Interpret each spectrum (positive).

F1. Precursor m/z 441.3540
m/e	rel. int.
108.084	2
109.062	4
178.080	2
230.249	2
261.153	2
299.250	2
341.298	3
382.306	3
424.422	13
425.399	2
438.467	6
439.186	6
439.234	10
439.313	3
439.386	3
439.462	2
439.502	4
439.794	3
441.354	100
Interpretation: Ion formula probably C24H50NaO5+. This ion alone may not settle the call. RT = 481 s

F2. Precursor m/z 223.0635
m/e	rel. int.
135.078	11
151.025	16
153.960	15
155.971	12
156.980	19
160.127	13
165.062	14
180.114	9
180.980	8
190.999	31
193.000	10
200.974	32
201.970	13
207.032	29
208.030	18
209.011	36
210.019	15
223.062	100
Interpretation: Ion formula probably C9H19S3+. This scan alone may not settle the call. Some main peaks are unassigned, so the spectrum may be mixed. RT = 490 s

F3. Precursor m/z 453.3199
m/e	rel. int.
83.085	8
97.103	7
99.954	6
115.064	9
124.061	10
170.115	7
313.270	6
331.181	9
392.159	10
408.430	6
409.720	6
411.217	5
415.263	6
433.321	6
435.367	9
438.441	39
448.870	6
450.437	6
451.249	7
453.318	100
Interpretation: Ion formula probably C24H46NaO6+. This scan alone may not settle the call. RT = 485 s

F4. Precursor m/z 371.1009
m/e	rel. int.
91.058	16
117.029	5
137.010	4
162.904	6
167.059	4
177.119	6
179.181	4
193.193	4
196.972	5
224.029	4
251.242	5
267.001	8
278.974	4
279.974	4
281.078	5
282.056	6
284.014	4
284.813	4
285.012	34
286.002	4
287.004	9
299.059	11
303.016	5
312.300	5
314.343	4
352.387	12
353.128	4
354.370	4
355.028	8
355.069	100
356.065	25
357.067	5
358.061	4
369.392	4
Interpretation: Reads as siloxane background ion. RT = 491 s

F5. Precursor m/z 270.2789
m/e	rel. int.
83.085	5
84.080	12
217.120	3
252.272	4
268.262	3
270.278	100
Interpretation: Likely formula C17H35NO ([M+H]+, ion C17H36NO+). RT = 491 s.
Fragment ions: 83.085 C6H11+ | 84.080 C5H10N+ | 270.278 C17H36NO+ precursor

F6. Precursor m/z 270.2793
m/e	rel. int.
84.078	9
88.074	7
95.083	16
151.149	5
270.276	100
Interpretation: Ion formula probably C17H36NO+. RT = 496 s

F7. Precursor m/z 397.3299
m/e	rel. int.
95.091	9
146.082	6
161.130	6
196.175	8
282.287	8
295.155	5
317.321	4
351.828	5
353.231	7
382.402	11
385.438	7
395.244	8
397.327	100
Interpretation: Ion formula probably C22H46NaO4+. This ion alone may not settle the call. RT = 481 s

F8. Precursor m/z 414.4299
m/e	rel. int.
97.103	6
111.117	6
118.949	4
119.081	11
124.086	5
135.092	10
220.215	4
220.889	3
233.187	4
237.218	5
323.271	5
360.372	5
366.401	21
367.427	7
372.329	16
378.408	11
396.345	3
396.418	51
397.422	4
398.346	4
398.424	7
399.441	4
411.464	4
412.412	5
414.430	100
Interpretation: Ion formula probably C26H56NO2+. RT = 496 s

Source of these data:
Source: Homo sapiens
MS platform: maXis
Study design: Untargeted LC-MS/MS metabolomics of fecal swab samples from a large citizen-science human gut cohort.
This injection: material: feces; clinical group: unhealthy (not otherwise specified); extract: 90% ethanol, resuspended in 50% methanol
Dataset: AmericanGut3K dataset
